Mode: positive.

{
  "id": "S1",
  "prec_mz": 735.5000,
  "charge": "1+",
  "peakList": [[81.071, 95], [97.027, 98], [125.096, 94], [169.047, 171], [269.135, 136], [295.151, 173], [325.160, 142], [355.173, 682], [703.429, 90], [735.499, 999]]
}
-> Low-mass fragments fit 125.096 C8H13O+. No confident formula. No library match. Observed at 14.2 min.

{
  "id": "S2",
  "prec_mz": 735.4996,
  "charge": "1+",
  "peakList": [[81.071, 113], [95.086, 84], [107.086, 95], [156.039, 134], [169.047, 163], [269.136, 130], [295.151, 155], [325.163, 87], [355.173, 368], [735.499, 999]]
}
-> Low-mass fragments fit 107.086 C8H11+. No confident formula. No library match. Observed at 14.3 min.

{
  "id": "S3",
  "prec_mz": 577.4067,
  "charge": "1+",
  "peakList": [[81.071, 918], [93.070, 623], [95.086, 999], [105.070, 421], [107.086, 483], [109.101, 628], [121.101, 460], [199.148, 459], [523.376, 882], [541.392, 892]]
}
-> Mass differences fit 3 H2O to 523.376. Low-mass fragments fit 121.101 C9H13+, 109.101 C8H13+, 107.086 C8H11+, 105.070 C8H9+, 95.086 C7H11+, 93.070 C7H9+. No confident formula. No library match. Observed at 14.4 min.

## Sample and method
Organism: Streptomyces clavuligerus
Strain: ATCC 27064
Genotype: wild type
Title: Streptomyces clavuligerus Lab
